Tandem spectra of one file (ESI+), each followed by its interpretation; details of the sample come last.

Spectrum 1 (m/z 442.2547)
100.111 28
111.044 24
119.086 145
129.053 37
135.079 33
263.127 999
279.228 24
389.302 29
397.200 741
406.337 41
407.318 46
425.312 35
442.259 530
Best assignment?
Losses from the precursor: C2H7N to 397.200. Small ions: 119.086 C9H11+. No formula scored well. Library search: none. Retention time: 62 s.

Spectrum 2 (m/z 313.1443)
65.040 27
91.055 753 C7H7+
121.029 39
149.023 999 C8H5O3+ (loss of C11H16O)
205.085 268 C12H13O3+ (loss of C7H8O)
215.143 39
295.227 52
313.144 284 precursor
Identity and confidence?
Likely Benzyl butyl phthalate, CCCCOC(=O)c1ccccc1C(=O)OCc1ccccc1 or a close isomer (C19H20O4, [M+H]+). Class: Benzene and substituted derivatives. Retention time: 64 s.
Structure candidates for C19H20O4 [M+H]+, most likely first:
  Benzyl butyl phthalate, CCCCOC(=O)c1ccccc1C(=O)OCc1ccccc1 (46%)
  none of these (54%)

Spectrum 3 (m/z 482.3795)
89.060 45
133.087 90
177.111 46
277.216 42 C18H29O2+
279.231 223 C18H31O2+
283.175 378
291.231 47 C19H31O2+ (loss of C9H21NO3)
305.248 34
313.257 34
315.229 59
331.263 64
369.314 35
383.332 62 C27H43O+ (loss of CH9NO4)
387.325 95 C26H43O2+ (loss of C2H9NO3)
393.313 61 C28H41O+ (loss of H11NO4)
401.340 229 C27H45O2+ (loss of CH7NO3)
405.337 61 C26H45O3+ (loss of C2H7NO2)
411.325 355 C28H43O2+ (loss of H9NO3)
419.351 111 C27H47O3+ (loss of CH5NO2)
429.336 800 C28H45O3+ (loss of 2 H2O + NH3)
447.349 999 C28H47O4+ (loss of H2O + NH3)
465.359 846 C28H49O5+ (loss of NH3)
Which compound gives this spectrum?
C28H52NO5+; most likely C28H48O5 as [M+NH4]+. No structure assigned. Retention time: 60 s.

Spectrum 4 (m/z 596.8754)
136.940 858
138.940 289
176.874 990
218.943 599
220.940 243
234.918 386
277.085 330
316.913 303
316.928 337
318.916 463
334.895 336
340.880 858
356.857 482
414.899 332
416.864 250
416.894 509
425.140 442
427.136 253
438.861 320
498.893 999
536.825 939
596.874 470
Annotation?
Reads as inorganic or metal-containing ion. A better scan would help confirm this. Retention time: 29 s.

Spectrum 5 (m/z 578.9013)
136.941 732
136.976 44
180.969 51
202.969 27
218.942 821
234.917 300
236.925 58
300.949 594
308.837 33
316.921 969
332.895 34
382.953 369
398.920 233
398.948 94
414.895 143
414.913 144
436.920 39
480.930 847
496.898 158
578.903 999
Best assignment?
Reads as inorganic or metal-containing ion. Retention time: 29 s.

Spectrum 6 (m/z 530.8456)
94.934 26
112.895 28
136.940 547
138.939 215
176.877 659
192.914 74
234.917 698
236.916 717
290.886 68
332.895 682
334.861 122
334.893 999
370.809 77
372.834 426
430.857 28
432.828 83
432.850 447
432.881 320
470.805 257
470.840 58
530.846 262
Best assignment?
Reads as inorganic or metal-containing ion. Retention time: 29 s.

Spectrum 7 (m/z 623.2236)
179.124 33
195.037 140 C4H11N4OS2+
209.199 27
209.206 18
219.177 122
220.175 64
237.086 397
237.102 125 C15H13N2O+
325.098 94 C21H13N2O2+
337.099 90
409.162 37
425.132 399
427.117 38
427.137 189
428.123 25
449.260 78 C31H33N2O+ (loss of C3H2N4OS2)
562.889 44
588.403 60
623.228 999 precursor
Which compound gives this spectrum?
Tentative composition C34H35N6O2S2+. This ion alone may not settle the call. Retention time: 32 s.

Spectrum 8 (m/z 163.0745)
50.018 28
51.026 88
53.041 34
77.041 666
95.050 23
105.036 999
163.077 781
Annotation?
Tentative composition C10H11O2+. Possibly formed in the source. Some main peaks are unassigned, so the spectrum may be mixed. Retention time: 33 s.

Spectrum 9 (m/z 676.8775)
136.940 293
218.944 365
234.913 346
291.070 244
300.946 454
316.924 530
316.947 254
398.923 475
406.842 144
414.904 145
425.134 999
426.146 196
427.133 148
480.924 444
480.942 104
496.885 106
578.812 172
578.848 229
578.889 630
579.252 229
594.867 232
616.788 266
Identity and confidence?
Reads as inorganic or metal-containing ion. A better scan would help confirm this. Retention time: 30 s.

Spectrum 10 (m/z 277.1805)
57.072 47
98.976 51
125.060 19
133.100 27
137.060 179 C8H9O2+ (loss of C9H16O)
147.115 17
151.074 16
151.111 22
157.017 46
158.012 17
165.055 229 C9H9O3+ (loss of C8H16)
175.111 32 C12H15O+ (loss of C5H10O2)
179.107 23
193.121 117 C12H17O2+ (loss of C5H8O)
217.017 34
217.040 18
221.117 721 C13H17O3+ (loss of C4H8)
277.180 999 precursor
What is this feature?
C17H25O3+; most likely C17H24O3 as [M+H]+. No structure assigned. Retention time: 51 s.

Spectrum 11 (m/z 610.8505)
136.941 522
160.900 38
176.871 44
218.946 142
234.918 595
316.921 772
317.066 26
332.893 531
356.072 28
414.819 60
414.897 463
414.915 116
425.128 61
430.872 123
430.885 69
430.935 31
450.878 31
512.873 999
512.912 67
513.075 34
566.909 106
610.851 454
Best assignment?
Reads as inorganic or metal-containing ion. Retention time: 30 s.

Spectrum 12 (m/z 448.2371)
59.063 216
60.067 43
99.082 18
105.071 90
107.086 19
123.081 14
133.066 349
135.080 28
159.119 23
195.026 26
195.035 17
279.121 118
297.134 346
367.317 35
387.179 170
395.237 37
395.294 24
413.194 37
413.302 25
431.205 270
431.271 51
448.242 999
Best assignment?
Small ions: 107.086 C8H11+, 105.071 C8H9+, 99.082 C6H11O+. No formula scored well. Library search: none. Retention time: 34 s.

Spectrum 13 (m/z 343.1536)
105.034 299 C7H5O+
163.075 999 C10H11O2+ (loss of C10H12O3)
227.047 44
234.066 52
240.231 199
241.993 22
282.971 33
300.990 39
Annotation?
[M+H]+ of C20H22O5; best candidate, uncertain: Di(propylene glycol) dibenzoate, CC(COCC(C)OC(=O)c1ccccc1)OC(=O)c1ccccc1. A better scan would help confirm this. Retention time: 61 s.
Structure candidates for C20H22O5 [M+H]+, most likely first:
  Di(propylene glycol) dibenzoate, CC(COCC(C)OC(=O)c1ccccc1)OC(=O)c1ccccc1 (57%)
  2-(2-benzoyloxypropoxy)propyl benzoate, CC(COC(=O)c1ccccc1)OCC(C)OC(=O)c1ccccc1 (10%)
  3-(3-benzoyloxypropoxy)propyl benzoate, O=C(OCCCOCCCOC(=O)c1ccccc1)c1ccccc1 (9%)
  2-(1-benzoyloxypropan-2-yloxy)propyl benzoate, CC(COC(=O)c1ccccc1)OC(C)COC(=O)c1ccccc1 (8%)
  none of these (16%)

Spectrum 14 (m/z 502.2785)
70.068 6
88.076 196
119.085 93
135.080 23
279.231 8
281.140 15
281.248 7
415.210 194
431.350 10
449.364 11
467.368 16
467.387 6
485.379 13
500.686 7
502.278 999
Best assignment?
Small ions: 88.076 C4H10NO+. Ranked ion formulas (unconfirmed): C28H40NO7+ (71% of fragment height). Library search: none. Retention time: 44 s.

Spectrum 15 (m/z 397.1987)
91.053 23
119.085 851 C9H11+
133.068 20
133.100 26
145.102 28
149.024 68 C8H5O3+
150.027 58
159.118 22
171.113 25
181.106 25
199.114 30
216.950 24
256.976 32
263.128 18
277.025 26
337.215 30
344.275 37
362.295 29
380.216 58
380.266 21
380.308 35
397.202 999 precursor
What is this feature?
Tentative composition C24H29O5+. Retention time: 43 s.
Structure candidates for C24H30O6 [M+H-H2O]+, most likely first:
  Dimethyldibenzylidene sorbitol, Cc1ccc(C2OC3COC(c4ccc(C)c(C)c4)OC3C(C(O)CO)O2)cc1C (18%)
  Cc1cc(C)cc(C2OC3COC(c4cc(C)cc(C)c4)OC3C(C(O)CO)O2)c1 (3%)
  none of these (79%)

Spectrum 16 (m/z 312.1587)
69.071 35 C5H9+
103.054 17
112.075 113 C6H10NO+ from *C(=O)N1CCCCC1
115.055 57 C9H7+ (loss of C10H15NO3)
118.086 56 C5H12NO2+ (loss of C14H10O)
131.049 63 C9H7O+ (loss of C10H15NO2)
141.069 448 C11H9+ (loss of C8H13NO3)
159.042 18
161.059 31 C10H9O2+ (loss of C9H13NO)
164.106 40 C10H14NO+ from *C=CC=CC(=O)N1CCCCC1
169.064 476 C12H9O+ (loss of C7H13NO2)
197.059 169 C13H9O2+ (loss of C6H13NO)
199.074 158 C13H11O2+ from *C=CC=CC=Cc1ccc2c(c1)OCO2
227.070 751 C14H11O3+ from *C(=O)C=CC=CC=Cc1ccc2c(c1)OCO2
277.218 22
295.185 19
295.226 48
312.160 999 precursor
What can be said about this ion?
[M+H]+ of C19H21NO3, probably Piperettine, O=C(C=CC=CC=Cc1ccc2c(c1)OCO2)N1CCCCC1. Class: Benzodioxoles. Retention time: 49 s.
Structure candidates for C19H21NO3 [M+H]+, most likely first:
  Piperettine, O=C(C=CC=CC=Cc1ccc2c(c1)OCO2)N1CCCCC1 (71%)
  none of these (29%)

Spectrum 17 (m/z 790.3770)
105.070 63 C8H9+
121.065 29
267.122 76 C14H19O5+
369.170 21
387.180 999 C22H27O6+
404.206 552 C22H30NO6+
414.215 46 C20H32NO8+
415.219 51 C17H35O11+
790.377 167 precursor
What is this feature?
Tentative composition C44H56NO12+. This ion alone may not settle the call. Retention time: 35 s.

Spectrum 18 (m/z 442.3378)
59.052 116
101.099 24
117.090 143 C6H13O2+
175.132 187 C9H19O3+
233.175 147 C12H25O4+
251.185 38
291.224 24
361.304 39
383.996 20
405.971 21
407.311 42
425.312 999 C21H45O8+ (loss of NH3)
442.338 810 precursor
Identity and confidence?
Likely PPG (7), CC(O)COC(C)COC(C)COC(C)COC(C)COC(C)COC(C)CO or a close isomer (C21H44O8, [M+NH4]+). Retention time: 34 s.
Structure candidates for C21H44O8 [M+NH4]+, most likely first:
  PPG (7), CC(O)COC(C)COC(C)COC(C)COC(C)COC(C)COC(C)CO (41%)
  CC(O)COCC(C)OCC(C)OCC(C)OCC(C)OCC(C)OCC(C)O (7%)
  OCCCOCCCOCCCOCCCOCCCOCCCOCCCO (6%)
  none of these (46%)

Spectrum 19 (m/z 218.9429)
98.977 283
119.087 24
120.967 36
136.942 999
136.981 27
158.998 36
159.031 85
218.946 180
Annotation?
Reads as inorganic or metal-containing ion. Retention time: 30 s.

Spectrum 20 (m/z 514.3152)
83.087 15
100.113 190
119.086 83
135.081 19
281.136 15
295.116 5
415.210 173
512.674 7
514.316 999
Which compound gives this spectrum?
Ranked ion formulas (unconfirmed): C30H44NO6+ (88% of fragment height). Assuming C30H44NO6+: fragment formulas: 415.210 C24H31O6+, 135.081 C9H11O+, 119.086 C9H11+, 100.113 C6H14N+, 83.087 C6H11+. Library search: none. Retention time: 39 s.

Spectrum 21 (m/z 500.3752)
59.052 87
117.092 94 C6H13O2+
121.065 32 C8H9O+
175.133 165 C9H19O3+
233.171 68
249.189 27
261.112 76
262.112 70
267.197 28 C16H27O3+
291.223 45
331.266 27
349.258 47
387.178 136
387.330 24
401.345 35
411.323 32
429.333 127
447.344 112
465.354 128
483.354 635 C24H51O9+ (loss of NH3)
498.753 24
500.380 999 precursor
Best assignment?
[M+NH4]+ of C24H50O9; a weak lead is PPG (8), CC(O)COC(C)COC(C)COC(C)COC(C)COC(C)COC(C)COC(C)CO or something close to it. Class: Organooxygen compounds. A better scan would help confirm this. Retention time: 34 s.
Structure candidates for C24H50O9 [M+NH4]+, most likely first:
  PPG (8), CC(O)COC(C)COC(C)COC(C)COC(C)COC(C)COC(C)COC(C)CO (23%)
  none of these (77%)

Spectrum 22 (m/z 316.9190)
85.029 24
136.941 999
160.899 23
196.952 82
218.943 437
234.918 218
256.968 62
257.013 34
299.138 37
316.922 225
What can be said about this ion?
Likely salt cluster ion: C4H9O8PNaK2+. Retention time: 31 s.

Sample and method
Species: Homo sapiens
Clinical group: healthy control
Method: positive mode QTOF
Material: fasted plasma
Dataset: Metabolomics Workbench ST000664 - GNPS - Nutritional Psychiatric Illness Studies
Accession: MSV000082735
